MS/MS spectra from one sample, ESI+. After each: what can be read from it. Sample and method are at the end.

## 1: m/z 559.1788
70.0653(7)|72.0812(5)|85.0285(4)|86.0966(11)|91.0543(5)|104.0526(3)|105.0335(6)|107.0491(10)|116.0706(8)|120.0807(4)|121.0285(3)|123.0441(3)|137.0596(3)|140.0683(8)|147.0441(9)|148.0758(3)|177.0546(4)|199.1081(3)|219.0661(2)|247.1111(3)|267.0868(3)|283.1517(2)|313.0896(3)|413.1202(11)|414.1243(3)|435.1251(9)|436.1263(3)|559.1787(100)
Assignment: Mass differences fit C6H10O4 to 413.1202. Small ions: 120.0807 C8H10N+, 116.0706 C5H10NO2+, 91.0543 C7H7+, 86.0966 C5H12N+, 85.0285 C4H5O2+, 72.0812 C4H10N+, 70.0653 C4H8N+. Eluted at 174 s.

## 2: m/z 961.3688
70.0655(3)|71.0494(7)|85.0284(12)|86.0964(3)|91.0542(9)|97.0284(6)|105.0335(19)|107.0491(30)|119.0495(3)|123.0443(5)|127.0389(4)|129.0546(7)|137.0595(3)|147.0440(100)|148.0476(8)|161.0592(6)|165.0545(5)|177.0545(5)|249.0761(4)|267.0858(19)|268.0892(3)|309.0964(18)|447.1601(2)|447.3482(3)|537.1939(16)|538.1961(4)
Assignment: Small ions: 123.0443 C7H7O2+, 91.0542 C7H7+, 85.0284 C4H5O2+, 71.0494 C4H7O+. Eluted at 174 s.

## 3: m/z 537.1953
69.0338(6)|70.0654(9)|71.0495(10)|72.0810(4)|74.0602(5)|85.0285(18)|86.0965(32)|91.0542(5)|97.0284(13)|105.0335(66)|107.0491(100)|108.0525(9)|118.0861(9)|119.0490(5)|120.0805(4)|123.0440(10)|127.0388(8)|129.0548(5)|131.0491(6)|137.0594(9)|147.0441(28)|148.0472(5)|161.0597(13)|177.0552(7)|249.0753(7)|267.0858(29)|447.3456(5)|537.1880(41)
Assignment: Small ions: 129.0548 C6H9O3+, 118.0861 C5H12NO2+, 91.0542 C7H7+, 86.0965 C5H12N+, 85.0285 C4H5O2+, 71.0495 C4H7O+, 70.0654 C4H8N+, 69.0338 C4H5O+. Ranked ion formulas (unconfirmed): C21H33N2O14+ 0.18. Eluted at 175 s.

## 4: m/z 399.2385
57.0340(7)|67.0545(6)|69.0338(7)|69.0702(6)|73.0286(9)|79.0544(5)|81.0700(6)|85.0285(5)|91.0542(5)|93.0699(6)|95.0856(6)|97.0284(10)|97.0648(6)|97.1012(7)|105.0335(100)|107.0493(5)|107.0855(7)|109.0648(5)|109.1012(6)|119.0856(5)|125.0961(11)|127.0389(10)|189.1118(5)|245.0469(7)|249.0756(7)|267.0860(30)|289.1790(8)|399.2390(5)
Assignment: Best ion formula, uncertain: C21H35O7+. (p = 0.62). Eluted at 177 s.
Peak formulas, by exact mass: 57.0340 C3H5O+; 67.0545 C5H7+; 69.0338 C4H5O+; 69.0702 C5H9+; 73.0286 C3H5O2+; 79.0544 C6H7+; 81.0700 C6H9+; 85.0285 C4H5O2+; 91.0542 C7H7+; 93.0699 C7H9+; 95.0856 C7H11+; 97.0284 C5H5O2+; 97.0648 C6H9O+; 97.1012 C7H13+; 105.0335 C7H5O+; 107.0493 C7H7O+; 107.0855 C8H11+; 109.0648 C7H9O+; 109.1012 C8H13+; 119.0856 C9H11+; 125.0961 C8H13O+; 127.0389 C6H7O3+; 189.1118 C9H17O4+; 289.1790 C18H25O3+; 399.2390 C21H35O7+ (precursor)

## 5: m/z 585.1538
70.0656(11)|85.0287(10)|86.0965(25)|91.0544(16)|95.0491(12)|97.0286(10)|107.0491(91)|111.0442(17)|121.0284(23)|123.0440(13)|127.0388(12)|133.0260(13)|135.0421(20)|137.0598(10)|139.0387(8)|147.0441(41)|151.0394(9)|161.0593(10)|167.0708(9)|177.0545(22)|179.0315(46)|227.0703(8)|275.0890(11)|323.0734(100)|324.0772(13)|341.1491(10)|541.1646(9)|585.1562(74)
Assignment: Small ions: 111.0442 C6H7O2+, 97.0286 C5H5O2+, 91.0544 C7H7+, 86.0965 C5H12N+, 85.0287 C4H5O2+, 70.0656 C4H8N+. Eluted at 178 s.

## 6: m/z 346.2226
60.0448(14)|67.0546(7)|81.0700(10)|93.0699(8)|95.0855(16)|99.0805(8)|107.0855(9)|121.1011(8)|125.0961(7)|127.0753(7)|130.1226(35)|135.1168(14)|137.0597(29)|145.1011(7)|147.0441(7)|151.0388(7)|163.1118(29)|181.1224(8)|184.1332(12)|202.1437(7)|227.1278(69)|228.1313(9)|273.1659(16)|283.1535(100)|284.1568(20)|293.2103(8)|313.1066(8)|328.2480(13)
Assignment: Small ions: 145.1011 C11H13+, 135.1168 C10H15+, 121.1011 C9H13+, 107.0855 C8H11+, 95.0855 C7H11+, 93.0699 C7H9+, 81.0700 C6H9+, 67.0546 C5H7+, 60.0448 C2H6NO+. Ranked ion formulas (unconfirmed): C17H32NO6+ 0.36. Eluted at 181 s.

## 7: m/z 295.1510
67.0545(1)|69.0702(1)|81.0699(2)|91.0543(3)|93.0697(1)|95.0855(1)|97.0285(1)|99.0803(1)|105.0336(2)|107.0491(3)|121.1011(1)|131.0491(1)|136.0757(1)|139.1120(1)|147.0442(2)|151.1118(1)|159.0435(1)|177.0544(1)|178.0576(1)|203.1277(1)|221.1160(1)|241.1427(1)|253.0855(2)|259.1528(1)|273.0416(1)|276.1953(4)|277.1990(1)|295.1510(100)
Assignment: Small ions: 151.1118 C10H15O+, 139.1120 C9H15O+, 121.1011 C9H13+, 97.0285 C5H5O2+, 95.0855 C7H11+, 93.0697 C7H9+, 91.0543 C7H7+, 81.0699 C6H9+, 69.0702 C5H9+, 67.0545 C5H7+. Eluted at 182 s.

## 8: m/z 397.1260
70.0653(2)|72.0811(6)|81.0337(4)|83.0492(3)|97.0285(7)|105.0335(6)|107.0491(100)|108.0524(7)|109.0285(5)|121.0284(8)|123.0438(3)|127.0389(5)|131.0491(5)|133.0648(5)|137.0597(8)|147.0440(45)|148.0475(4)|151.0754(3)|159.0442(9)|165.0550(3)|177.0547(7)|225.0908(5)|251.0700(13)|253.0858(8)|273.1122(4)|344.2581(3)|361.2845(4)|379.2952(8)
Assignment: Mass differences fit C6H10O4 to 251.0700. Small ions: 109.0285 C6H5O2+, 72.0811 C4H10N+. Eluted at 182 s.

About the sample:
Sample origin: Mus musculus
MS platform: Q Exactive
Preparation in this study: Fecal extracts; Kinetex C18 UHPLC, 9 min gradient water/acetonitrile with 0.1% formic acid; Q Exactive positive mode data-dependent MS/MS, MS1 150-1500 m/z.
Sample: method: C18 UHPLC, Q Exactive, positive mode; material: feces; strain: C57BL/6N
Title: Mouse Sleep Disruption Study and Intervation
